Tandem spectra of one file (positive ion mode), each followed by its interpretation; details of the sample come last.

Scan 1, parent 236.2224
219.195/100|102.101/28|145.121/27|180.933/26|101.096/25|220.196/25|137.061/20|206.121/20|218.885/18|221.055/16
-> Ion formula probably C12H30NO3+. The call may need more than this one scan. Some main peaks are unassigned, so the spectrum may be mixed. RT 336 s.

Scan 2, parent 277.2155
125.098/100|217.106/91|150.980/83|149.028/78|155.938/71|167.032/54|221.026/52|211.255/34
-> The ion is C16H30NaO2+. Another ion of the same compound would help confirm this. Some main peaks are unassigned, so the spectrum may be mixed. RT 442 s.

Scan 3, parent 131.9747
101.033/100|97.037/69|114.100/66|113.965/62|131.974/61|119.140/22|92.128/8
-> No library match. Formula: undetermined. Precursor loses H2O to 113.965. RT 114 s.

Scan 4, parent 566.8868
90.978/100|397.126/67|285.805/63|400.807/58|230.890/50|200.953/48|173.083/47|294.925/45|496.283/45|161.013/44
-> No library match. Formula: undetermined. RT 572 s.

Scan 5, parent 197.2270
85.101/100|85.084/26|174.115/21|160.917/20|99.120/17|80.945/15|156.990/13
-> Ion formula probably C14H29+. RT 449 s.

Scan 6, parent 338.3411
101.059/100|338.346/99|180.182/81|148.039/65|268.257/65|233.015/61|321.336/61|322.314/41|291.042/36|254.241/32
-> Ion formula probably C22H44NO+. Another ion of the same compound would help confirm this. RT 441 s.

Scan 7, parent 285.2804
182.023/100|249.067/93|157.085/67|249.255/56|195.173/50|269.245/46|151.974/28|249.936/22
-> Ion formula probably C18H37O2+. This scan alone may not settle the call. Some main peaks are unassigned, so the spectrum may be mixed. RT 207 s.

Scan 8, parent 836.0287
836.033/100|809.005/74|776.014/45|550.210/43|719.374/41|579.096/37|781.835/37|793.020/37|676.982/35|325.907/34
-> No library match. Formula: undetermined. Precursor loses HNCO to 793.020. RT 109 s.

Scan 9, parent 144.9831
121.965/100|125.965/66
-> Reads as inorganic or metal-containing ion. This scan alone may not settle the call. Confidence 0.73. RT 452 s.

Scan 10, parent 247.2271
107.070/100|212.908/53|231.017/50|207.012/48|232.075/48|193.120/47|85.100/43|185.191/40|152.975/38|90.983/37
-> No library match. Formula: undetermined. RT 366 s.

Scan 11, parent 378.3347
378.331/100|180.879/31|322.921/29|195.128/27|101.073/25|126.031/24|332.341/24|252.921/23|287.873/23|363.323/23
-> Ion formula probably C22H45NNaO2+. Another ion of the same compound would help confirm this. Some main peaks are unassigned, so the spectrum may be mixed. RT 439 s.

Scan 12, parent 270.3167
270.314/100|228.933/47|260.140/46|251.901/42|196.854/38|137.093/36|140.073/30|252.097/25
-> Ion formula probably C18H40N+. This scan alone may not settle the call. Some main peaks are unassigned, so the spectrum may be mixed. RT 405 s.

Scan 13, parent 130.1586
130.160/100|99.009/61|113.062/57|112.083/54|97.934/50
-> Ion formula probably C8H20N+. Some main peaks are unassigned, so the spectrum may be mixed. RT 79 s.

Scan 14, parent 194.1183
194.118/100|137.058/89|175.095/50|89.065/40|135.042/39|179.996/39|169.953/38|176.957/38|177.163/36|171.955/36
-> The ion is C11H16NO2+. This scan alone may not settle the call. Some main peaks are unassigned, so the spectrum may be mixed. RT 360 s.

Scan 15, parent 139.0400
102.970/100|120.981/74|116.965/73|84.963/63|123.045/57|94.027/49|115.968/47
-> Ion formula probably C7H7O3+. This scan alone may not settle the call. Some main peaks are unassigned, so the spectrum may be mixed. RT 100 s.

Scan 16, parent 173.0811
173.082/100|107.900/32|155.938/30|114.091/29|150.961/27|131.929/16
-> Ion formula probably C8H13O4+. Another ion of the same compound would help confirm this. Some main peaks are unassigned, so the spectrum may be mixed. RT 445 s.

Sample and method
MS platform: maXis
Study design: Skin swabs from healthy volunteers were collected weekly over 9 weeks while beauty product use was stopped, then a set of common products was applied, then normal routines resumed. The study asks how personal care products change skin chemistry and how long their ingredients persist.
Sample metadata: method: C18 positive ESI, maXis Q-TOF; run type: blank
Project: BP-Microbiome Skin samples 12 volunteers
